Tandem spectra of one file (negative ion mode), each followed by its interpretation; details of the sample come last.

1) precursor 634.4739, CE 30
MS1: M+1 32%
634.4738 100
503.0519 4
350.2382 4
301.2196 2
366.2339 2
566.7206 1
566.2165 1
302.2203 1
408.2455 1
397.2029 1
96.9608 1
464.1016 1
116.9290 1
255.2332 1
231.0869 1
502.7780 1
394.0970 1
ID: Tentative composition C34H68NO7S-. This ion alone may not settle the call. RT = 423 s

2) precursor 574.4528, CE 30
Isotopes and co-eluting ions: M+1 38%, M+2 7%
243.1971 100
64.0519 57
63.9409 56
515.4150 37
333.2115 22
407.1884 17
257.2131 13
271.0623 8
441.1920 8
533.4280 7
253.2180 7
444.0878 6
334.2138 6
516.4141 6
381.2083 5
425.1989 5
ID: Tentative composition C32H64NO5S-. Estimated probability 0.65. RT = 423 s.
Assigned peaks: 243.1971 = C14H27O3-; 253.2180 = C16H29O2-; 257.2131 = C15H29O3-; 333.2115 = C17H33O4S-; 515.4150 = C30H59O4S-

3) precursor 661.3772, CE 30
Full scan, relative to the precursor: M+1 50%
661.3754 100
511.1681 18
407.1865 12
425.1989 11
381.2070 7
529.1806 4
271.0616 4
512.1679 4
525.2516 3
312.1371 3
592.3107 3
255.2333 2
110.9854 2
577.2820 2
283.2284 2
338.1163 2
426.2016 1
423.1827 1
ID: Tentative composition C40H53O8-. Estimated probability 0.59. RT = 424 s.
Assigned peaks: 255.2333 = C16H31O2-; 271.0616 = C15H11O5-; 283.2284 = C17H31O3-; 312.1371 = C19H20O4-•; 381.2070 = C24H29O4-; 407.1865 = C25H27O5-; 423.1827 = C25H27O6-; 425.1989 = C25H29O6-; 525.2516 = C30H37O8-; 577.2820 = C34H41O8-; 661.3754 = C40H53O8- precursor

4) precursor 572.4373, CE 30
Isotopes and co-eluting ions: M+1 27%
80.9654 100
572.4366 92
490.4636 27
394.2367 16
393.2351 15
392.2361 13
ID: Tentative composition C32H62NO5S-. Likely class: Fatty Acyls. Estimated probability 0.77. RT = 424 s.
Assigned peaks: 80.9654 = HO3S-; 490.4636 = C32H60NO2-; 572.4366 = C32H62NO5S- precursor

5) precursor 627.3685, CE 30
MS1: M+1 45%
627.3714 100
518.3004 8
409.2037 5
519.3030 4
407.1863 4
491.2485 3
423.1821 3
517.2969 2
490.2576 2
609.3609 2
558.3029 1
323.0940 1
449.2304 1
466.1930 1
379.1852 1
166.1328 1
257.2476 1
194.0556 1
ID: Likely formula C40H52O6 ([M-H]-, ion C40H51O6-). RT = 425 s

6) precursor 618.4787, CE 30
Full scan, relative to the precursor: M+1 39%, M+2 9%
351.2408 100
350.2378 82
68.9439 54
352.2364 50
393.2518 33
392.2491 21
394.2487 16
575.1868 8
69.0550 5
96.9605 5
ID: Likely formula C34H69NO6S ([M-H]-, ion C34H68NO6S-). Some main peaks are unassigned, so the spectrum may be mixed. RT = 425 s

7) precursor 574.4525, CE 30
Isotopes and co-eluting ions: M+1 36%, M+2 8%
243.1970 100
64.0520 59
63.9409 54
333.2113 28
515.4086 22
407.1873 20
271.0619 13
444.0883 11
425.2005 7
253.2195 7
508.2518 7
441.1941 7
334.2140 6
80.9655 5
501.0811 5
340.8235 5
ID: Tentative composition C32H64NO5S-. RT = 425 s

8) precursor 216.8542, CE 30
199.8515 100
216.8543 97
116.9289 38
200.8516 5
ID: Reads as inorganic or metal-containing ion. Estimated probability 0.80. RT = 425 s

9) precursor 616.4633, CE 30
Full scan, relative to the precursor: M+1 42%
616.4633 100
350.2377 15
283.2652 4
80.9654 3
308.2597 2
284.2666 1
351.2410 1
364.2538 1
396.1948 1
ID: Likely formula C34H67NO6S ([M-H]-, ion C34H66NO6S-). Estimated probability 0.89. RT = 425 s.
Candidates for C34H67NO6S [M-H]-, with the chance of each: 6% CC(C)CCCCCCCC=CCCC(O)CC(=O)NC(CS(=O)(=O)O)C(O)CCCCCCCCCCCC(C)C; 4% CCCCCCCCCC=CCCCCC(O)C(=O)NC(CS(=O)(=O)O)C(O)CCCCCCCCCCCCCC (in silico); 90% not listed
Assigned peaks: 80.9654 = HO3S-; 283.2652 = C18H35O2-; 308.2597 = C19H34NO2-; 350.2377 = C17H36NO4S-; 364.2538 = C18H38NO4S-; 616.4633 = C34H66NO6S- precursor

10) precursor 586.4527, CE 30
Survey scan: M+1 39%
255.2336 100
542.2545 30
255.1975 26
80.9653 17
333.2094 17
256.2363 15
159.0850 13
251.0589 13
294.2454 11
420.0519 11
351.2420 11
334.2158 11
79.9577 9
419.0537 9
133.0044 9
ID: Likely formula C33H65NO5S ([M-H]-, ion C33H64NO5S-). This scan alone may not settle the call. Estimated probability 0.70. RT = 425 s.
Candidates for C33H65NO5S [M-H]-, with the chance of each: 4% CCCCCCCCCCCCC=CC(O)C(CS(=O)(=O)O)NC(=O)CCCCCCCCCCCCCCC; 4% CCCCCCCCCCCCCC=CC(O)C(CS(=O)(=O)O)NC(=O)CCCCCCCCCCCCCC; 3% CCCCCCCCCC=CC(O)C(CS(=O)(=O)O)NC(=O)CCCCCCCCCCCCCCCCCC; 89% not listed
Assigned peaks: 80.9653 = HO3S-; 159.0850 = C8H15OS-; 255.1975 = C15H27O3-; 255.2336 = C16H31O2-; 294.2454 = C18H32NO2-

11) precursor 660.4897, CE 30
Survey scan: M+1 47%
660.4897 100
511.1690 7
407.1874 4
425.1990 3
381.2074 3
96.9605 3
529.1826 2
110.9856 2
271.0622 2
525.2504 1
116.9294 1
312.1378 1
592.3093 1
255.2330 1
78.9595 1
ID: Tentative composition C36H70NO7S-. This ion alone may not settle the call. RT = 426 s

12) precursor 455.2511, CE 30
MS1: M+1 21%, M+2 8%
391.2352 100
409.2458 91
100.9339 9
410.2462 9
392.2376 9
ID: Mass differences fit CH2O2 to 409.2458, CH2O2 + H2O to 391.2352. Ranked ion formulas (unconfirmed): C20H39O11- (45% of fragment height). If C20H39O11-: fragments: 409.2458 C19H37O9-, 391.2352 C19H35O8-. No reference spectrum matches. RT = 426 s

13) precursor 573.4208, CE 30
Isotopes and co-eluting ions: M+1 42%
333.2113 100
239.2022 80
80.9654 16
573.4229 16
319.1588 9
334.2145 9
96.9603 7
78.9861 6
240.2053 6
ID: Ranked ion formulas (unconfirmed): C32H61O6S- (83% of fragment height). If C32H61O6S-: fragment formulas: 333.2113 C17H33O4S-, 319.1588 C15H27O5S-, 239.2022 C15H27O2-, 96.9603 HO4S-, 80.9654 HO3S-, 78.9861 CH3O2S-. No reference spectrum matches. RT = 426 s

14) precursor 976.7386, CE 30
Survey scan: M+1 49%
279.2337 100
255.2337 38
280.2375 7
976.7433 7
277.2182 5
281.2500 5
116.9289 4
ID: Likely formula C57H104NO9P ([M-H]-, ion C57H103NO9P-). Likely class: Glycerophospholipids. Estimated probability 0.97. RT = 428 s.
Candidates for C57H104NO9P [M-H]-, with the chance of each: 30% CCCCCC=CCC=CCCCCCCCC(=O)NCCOP(=O)(O)OCC(COC(=O)CCCCCCCCCCCCCCC)OC(=O)CCCCCCCC=CCC=CCCCCC; 14% CCCCCC=CCC=CCCCCCCCC(=O)NCCOP(=O)(O)OCC(COC(=O)CCCCCCCC=CCC=CCCCCC)OC(=O)CCCCCCCCCCCCCCC; 6% CCCCCC=CCC=CCCCCCCCC(=O)OCC(COP(=O)(O)OCCNC(=O)CCCCCCCCCCCCCCC)OC(=O)CCCCCCCC=CCC=CCCCCC; 50% not listed
Assigned peaks: 255.2337 = C16H31O2-; 277.2182 = C18H29O2-; 279.2337 = C18H31O2-; 281.2500 = C18H33O2-; 976.7433 = C57H103NO9P- precursor

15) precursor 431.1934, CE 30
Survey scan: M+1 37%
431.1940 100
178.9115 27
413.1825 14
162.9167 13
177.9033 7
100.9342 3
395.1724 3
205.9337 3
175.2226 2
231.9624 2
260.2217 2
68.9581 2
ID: Mass differences fit H2O to 413.1825, 2 H2O to 395.1724. No confident formula. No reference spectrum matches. RT = 428 s

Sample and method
Instrument: Thermo Orbitrap Exploris 120
Strain: isolate CR2
Treatment: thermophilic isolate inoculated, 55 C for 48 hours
Method: negative ion mode
Group: thermophile
Material: sterilized milk culture
Run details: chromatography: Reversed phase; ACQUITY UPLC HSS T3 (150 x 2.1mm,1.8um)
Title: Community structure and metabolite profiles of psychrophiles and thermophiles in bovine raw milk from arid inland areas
